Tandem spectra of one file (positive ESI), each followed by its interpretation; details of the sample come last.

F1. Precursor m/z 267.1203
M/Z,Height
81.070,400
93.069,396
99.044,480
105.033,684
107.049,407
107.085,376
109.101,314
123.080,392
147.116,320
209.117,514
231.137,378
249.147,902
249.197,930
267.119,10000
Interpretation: Ion C12H20NaO5+, likely [M+Na]+ of C12H20O5; structure open. Confidence 0.73. RT = 3.2 min.
Peaks:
81.070 = C6H9+
93.069 = C7H9+
99.044 = C5H7O2+
105.033 = C7H5O+
107.049 = C7H7O+
107.085 = C8H11+
109.101 = C8H13+
123.080 = C8H11O+
147.116 = C11H15+
209.117 = C12H17O3+ (H3NaO2 lost)
267.119 = C12H20NaO5+ precursor

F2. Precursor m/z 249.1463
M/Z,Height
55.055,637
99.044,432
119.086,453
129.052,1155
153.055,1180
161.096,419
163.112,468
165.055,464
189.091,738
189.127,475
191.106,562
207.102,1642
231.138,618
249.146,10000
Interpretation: Low-mass fragments fit 99.044 C5H7O2+, 55.055 C4H7+. RT = 3.2 min

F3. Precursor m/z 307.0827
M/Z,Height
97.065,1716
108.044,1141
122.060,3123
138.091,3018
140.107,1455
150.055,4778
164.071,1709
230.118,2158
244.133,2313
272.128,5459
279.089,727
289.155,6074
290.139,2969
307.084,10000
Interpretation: Precursor loses CO to 279.089. Low-mass fragments fit 138.091 C8H12NO+, 122.060 C7H8NO+, 108.044 C6H6NO+, 97.065 C6H9O+. RT = 3.1 min

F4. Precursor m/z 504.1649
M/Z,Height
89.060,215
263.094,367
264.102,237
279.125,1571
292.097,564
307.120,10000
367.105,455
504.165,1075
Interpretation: Formula candidates: C28H26NO8+ 0.84. Top candidate: [M+H]+ of C28H25NO8. RT = 3.3 min

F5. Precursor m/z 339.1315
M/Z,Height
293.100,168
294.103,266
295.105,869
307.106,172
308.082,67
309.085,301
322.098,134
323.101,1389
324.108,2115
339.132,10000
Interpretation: Formula candidates: C18H28BrO+ 0.23; C17H18F3N2O2+ 0.15. RT = 3.4 min

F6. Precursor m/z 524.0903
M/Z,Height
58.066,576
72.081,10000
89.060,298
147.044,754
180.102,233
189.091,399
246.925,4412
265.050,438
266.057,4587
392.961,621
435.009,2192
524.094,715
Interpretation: Low-mass fragments fit 72.081 C4H10N+, 58.066 C3H8N+. RT = 3.4 min

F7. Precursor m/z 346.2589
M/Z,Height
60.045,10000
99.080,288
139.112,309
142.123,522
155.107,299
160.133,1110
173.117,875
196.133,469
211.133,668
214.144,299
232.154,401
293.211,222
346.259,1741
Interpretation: Tentative composition C18H36NO5+. A better scan would help confirm this. Confidence 0.88. RT = 3.4 min.
Peaks:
160.133 = C8H18NO2+
173.117 = C9H17O3+
232.154 = C11H22NO4+
346.259 = C18H36NO5+ precursor

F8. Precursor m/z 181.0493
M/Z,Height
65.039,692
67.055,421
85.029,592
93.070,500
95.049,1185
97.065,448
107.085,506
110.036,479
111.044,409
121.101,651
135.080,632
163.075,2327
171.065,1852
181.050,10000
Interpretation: The ion is C9H9O4+. Confidence 1.00. RT = 3.1 min.
Peaks:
65.039 = C5H5+
67.055 = C5H7+
85.029 = C4H5O2+ (C5H4O2 lost)
93.070 = C7H9+ (C2O4 lost)
95.049 = C6H7O+ (C3H2O3 lost)
97.065 = C6H9O+ (C3O3 lost)
110.036 = C6H6O2+•
111.044 = C6H7O2+ (C3H2O2 lost)
181.050 = C9H9O4+ precursor

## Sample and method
Source: Homo sapiens
Instrument: Q Exactive
This injection: extract: ethanol-water (9:1); time: day 20; method: C18 reverse phase, positive ESI, Q Exactive; treatment: bacteriophage therapy with antibiotics; clinical group: Staphylococcus aureus device infection; material: feces swab
Title: Bacteriophage
MassIVE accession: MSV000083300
